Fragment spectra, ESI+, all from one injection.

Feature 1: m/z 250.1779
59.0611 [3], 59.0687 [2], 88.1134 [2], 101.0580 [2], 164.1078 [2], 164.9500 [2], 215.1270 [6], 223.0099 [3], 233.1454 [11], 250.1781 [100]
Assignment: The ion is C13H25NNaO2+. Another ion of the same compound would help confirm this. Retention 6.6 min.

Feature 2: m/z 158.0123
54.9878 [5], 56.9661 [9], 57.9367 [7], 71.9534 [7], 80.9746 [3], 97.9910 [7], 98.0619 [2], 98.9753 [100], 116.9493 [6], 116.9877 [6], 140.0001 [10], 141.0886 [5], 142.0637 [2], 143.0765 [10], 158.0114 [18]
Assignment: Likely inorganic or metal-containing ion. Retention 9.1 min.

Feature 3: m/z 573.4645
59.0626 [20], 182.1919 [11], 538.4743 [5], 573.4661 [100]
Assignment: Ion formula probably C35H66KO3+. Another ion of the same compound would help confirm this. Retention 7.9 min.

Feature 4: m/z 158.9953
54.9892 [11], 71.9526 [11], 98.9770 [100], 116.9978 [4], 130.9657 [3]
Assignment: Likely inorganic or metal-containing ion. Retention 7.8 min.

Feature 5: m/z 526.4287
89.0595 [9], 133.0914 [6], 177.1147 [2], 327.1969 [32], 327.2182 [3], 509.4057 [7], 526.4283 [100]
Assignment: Fragments with one fitting formula: 89.0595 C4H9O2+. Candidate ion formulas, none certain: C31H60NO3S+, score 0.25; C34H56NO3+, score 0.14. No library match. Retention 6.8 min.

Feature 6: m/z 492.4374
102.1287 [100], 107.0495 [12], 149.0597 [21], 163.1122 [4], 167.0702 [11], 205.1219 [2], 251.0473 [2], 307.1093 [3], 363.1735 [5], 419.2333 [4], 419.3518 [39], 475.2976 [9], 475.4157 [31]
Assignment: Ion formula probably C31H58NO3+. Retention 8.3 min.
Assigned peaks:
  107.0495 C7H7O+
  149.0597 C9H9O2+
  163.1122 C11H15O+
  167.0702 C9H11O3+
  419.3518 C27H47O3+ loss of C4H11N
  475.4157 C31H55O3+ loss of NH3

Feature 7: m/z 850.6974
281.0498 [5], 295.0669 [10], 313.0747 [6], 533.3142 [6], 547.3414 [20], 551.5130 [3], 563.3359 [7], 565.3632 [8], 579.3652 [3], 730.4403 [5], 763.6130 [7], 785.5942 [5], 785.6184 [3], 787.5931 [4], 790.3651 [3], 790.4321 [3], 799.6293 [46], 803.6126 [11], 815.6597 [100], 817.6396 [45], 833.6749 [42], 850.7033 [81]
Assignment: Losses from the precursor: NH3 to 833.6749, H2O + NH3 to 815.6597. Formula: undetermined. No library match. Retention 10.3 min.

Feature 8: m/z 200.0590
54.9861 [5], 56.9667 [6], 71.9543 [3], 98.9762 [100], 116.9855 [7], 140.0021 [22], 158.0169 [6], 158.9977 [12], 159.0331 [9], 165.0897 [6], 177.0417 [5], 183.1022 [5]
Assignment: Probably not a sample metabolite as such: calcium adduct ion, CaC7H14NO3+. Retention 7.7 min.

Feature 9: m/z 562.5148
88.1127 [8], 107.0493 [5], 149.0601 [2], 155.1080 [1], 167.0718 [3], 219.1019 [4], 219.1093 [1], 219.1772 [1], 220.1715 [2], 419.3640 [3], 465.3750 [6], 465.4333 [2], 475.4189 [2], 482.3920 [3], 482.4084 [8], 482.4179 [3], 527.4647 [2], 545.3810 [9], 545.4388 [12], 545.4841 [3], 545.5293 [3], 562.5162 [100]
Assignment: Ion formula probably C34H69NNaO3+. Another ion of the same compound would help confirm this. Retention 8.2 min.

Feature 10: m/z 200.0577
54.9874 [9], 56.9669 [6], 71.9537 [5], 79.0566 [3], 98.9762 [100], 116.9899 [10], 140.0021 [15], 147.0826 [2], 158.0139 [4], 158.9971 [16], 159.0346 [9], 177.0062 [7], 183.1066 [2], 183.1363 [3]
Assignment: Probably not a sample metabolite as such: calcium adduct ion, CaC7H14NO3+. Retention 8.0 min.

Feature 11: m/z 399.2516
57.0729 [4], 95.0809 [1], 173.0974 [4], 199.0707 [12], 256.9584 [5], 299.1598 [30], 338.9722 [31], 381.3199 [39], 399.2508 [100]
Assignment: The ion is C18H40O7P+. Retention 7.2 min.

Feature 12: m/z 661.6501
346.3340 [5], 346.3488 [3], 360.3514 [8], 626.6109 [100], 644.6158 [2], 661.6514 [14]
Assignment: Ion formula probably C44H85O3+. Another ion of the same compound would help confirm this. Retention 9.2 min.

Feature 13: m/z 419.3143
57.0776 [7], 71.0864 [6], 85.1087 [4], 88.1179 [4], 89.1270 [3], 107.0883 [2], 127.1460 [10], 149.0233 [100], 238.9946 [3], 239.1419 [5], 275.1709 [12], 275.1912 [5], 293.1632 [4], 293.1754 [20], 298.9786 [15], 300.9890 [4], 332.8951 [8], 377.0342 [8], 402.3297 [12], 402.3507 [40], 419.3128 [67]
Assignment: The ion is C26H43O4+. A better scan would help confirm this. Retention 9.0 min.
Assigned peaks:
  71.0864 C5H11+
  149.0233 C8H5O3+
  293.1754 C17H25O4+
  419.3128 C26H43O4+ precursor
Chance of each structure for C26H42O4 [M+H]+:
  Diisononyl phthalate, CC(C)CCCCCCOC(=O)c1ccccc1C(=O)OCCCCCCC(C)C (0.21)
  2-(15-methylheptadecoxycarbonyl)benzoic acid, CCC(C)CCCCCCCCCCCCCCOC(=O)c1ccccc1C(=O)O (0.08)
  bis(4,5-dimethylheptyl) benzene-1,2-dicarboxylate, CCC(C)C(C)CCCOC(=O)c1ccccc1C(=O)OCCCC(C)C(C)CC (0.05)
  bis(4,6-dimethylheptyl) benzene-1,2-dicarboxylate, CC(C)CC(C)CCCOC(=O)c1ccccc1C(=O)OCCCC(C)CC(C)C (0.04)
  bis(4,5,5-trimethylhexyl) benzene-1,2-dicarboxylate, CC(CCCOC(=O)c1ccccc1C(=O)OCCCC(C)C(C)(C)C)C(C)(C)C (0.03)
  not listed (0.59)

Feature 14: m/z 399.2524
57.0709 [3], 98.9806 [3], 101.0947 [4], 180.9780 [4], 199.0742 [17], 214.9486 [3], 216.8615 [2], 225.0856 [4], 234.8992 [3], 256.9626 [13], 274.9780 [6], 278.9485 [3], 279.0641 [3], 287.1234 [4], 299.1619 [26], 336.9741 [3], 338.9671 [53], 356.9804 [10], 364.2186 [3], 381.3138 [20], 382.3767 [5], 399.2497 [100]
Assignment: The ion is C18H40O7P+. Retention 8.7 min.

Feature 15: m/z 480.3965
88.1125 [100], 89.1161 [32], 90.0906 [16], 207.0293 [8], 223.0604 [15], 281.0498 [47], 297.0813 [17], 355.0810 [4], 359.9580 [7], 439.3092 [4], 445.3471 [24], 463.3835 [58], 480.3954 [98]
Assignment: Fragments with one fitting formula: 90.0906 C4H12NO+, 88.1125 C5H14N+. Formula: undetermined. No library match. Retention 6.8 min.

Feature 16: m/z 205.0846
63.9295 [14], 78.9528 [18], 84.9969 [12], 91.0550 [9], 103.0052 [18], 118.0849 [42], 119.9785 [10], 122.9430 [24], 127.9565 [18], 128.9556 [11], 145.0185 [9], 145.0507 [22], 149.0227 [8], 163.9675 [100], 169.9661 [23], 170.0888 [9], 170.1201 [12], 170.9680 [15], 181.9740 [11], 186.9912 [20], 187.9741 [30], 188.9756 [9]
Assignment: Fragments with one fitting formula: 91.0550 C7H7+. Formula: undetermined. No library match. Retention 9.8 min.

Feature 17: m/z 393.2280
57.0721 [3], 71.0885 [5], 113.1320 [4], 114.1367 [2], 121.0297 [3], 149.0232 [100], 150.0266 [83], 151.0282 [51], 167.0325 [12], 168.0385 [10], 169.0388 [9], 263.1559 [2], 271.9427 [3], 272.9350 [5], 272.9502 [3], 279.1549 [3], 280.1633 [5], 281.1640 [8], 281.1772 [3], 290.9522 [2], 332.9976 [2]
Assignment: Ion formula probably C22H33O6+. The call may need more than this one scan. Retention 9.7 min.

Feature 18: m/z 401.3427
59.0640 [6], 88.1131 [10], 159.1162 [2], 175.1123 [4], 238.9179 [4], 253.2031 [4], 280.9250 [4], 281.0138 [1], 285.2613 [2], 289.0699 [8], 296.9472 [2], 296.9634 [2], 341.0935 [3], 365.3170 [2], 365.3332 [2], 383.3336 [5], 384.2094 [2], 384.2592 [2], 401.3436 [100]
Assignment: Ion formula probably C27H45O2+. Retention 9.7 min.

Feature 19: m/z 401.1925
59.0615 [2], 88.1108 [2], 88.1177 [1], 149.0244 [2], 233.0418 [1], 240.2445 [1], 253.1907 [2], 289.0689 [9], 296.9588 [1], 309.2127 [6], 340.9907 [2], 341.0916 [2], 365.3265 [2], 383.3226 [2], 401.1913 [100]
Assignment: Ion formula probably C21H30NaO6+. Retention 7.6 min.

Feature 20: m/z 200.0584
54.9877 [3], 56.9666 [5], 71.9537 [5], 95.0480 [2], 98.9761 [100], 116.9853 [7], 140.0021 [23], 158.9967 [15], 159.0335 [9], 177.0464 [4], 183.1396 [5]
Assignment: Probably not a sample metabolite as such: calcium adduct ion, CaC7H14NO3+. Retention 6.7 min.

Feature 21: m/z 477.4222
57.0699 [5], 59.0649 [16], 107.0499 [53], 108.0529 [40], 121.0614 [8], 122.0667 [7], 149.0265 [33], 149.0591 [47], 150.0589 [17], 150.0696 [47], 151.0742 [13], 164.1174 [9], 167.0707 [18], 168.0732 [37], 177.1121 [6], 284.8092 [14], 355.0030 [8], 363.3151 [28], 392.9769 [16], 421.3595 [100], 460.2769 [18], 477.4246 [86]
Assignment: Ion formula probably C31H55O3+. The selected precursor is its M+2 isotope peak. Retention 8.3 min.

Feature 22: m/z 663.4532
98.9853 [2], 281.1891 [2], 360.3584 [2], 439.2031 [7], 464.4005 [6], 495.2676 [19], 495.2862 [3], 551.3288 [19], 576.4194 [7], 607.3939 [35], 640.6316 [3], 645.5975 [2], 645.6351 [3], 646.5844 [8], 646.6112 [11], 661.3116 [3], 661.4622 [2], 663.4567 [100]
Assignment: [M+H]+ of C42H63O4P; probably Tris(2,4-di-tert-butylphenyl)phosphate, CC(C)(C)c1ccc(OP(=O)(Oc2ccc(C(C)(C)C)cc2C(C)(C)C)Oc2ccc(C(C)(C)C)cc2C(C)(C)C)c(C(C)(C)C)c1 or a near isomer. Likely class: Organic phosphoric acids and derivatives. Retention 9.3 min.
Assigned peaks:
  98.9853 H4O4P+
  439.2031 C26H32O4P+
  495.2676 C30H40O4P+
  551.3288 C34H48O4P+
  607.3939 C38H56O4P+ loss of C4H8
  663.4567 C42H64O4P+ precursor
Chance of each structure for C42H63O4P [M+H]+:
  Tris(2,4-di-tert-butylphenyl)phosphate, CC(C)(C)c1ccc(OP(=O)(Oc2ccc(C(C)(C)C)cc2C(C)(C)C)Oc2ccc(C(C)(C)C)cc2C(C)(C)C)c(C(C)(C)C)c1 (0.44)
  not listed (0.56)

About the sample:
Study design: Plasma metabolomics of high and low capacity running rats fed ad libitum or calorie restricted (40%) for one year. Animals were sampled fed or fasted. The aim is to link caloric restriction effects to intrinsic oxidative capacity.
Method: reversed phase LC-QTOF
Material: lipid standards
Run type: standard
Study: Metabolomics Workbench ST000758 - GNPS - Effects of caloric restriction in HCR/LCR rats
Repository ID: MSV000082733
